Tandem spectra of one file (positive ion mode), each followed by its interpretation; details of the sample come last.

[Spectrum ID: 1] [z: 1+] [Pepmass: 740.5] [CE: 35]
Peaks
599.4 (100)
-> Ion formula probably C41H75NO8P+. This scan alone may not settle the call. tR 46.5 min.

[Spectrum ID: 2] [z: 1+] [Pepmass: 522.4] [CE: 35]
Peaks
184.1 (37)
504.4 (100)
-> Ion formula C26H53NO7P+; adduct and structure open. This scan alone may not settle the call. tR 45.2 min.

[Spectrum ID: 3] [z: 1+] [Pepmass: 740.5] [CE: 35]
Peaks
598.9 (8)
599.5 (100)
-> Ion formula probably C41H75NO8P+. This scan alone may not settle the call. tR 46.4 min.

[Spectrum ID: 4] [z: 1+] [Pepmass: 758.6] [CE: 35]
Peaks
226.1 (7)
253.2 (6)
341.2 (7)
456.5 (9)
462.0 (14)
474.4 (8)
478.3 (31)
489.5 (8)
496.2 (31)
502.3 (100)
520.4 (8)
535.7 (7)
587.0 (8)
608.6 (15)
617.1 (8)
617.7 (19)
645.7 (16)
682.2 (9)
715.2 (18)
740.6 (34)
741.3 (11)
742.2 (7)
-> Ion formula probably C42H81NO8P+. This scan alone may not settle the call. tR 45.5 min.

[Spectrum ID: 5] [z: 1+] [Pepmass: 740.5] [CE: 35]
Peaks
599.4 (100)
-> Ion formula probably C41H75NO8P+. This scan alone may not settle the call. tR 46.5 min.

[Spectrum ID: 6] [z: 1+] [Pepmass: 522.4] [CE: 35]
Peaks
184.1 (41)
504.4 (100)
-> Ion formula C26H53NO7P+; adduct and structure open. This scan alone may not settle the call. tR 45.1 min.

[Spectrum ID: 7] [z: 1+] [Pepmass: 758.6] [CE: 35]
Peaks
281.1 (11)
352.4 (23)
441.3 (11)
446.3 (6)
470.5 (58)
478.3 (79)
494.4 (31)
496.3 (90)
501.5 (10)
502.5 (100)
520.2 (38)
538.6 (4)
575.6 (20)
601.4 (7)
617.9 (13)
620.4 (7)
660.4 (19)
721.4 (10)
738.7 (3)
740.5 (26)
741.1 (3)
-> Ion formula probably C42H81NO8P+. This scan alone may not settle the call. tR 45.1 min.

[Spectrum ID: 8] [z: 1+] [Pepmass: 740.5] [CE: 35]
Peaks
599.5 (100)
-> Ion formula probably C41H75NO8P+. This scan alone may not settle the call. tR 46.4 min.

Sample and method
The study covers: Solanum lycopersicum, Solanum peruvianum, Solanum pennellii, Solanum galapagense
Acquired on: LTQ-FT (Thermo Fisher Scientific)
Run details: cultivar: LA1589; tissue: fruit; organism: Solanum pimpinellifolium
Study: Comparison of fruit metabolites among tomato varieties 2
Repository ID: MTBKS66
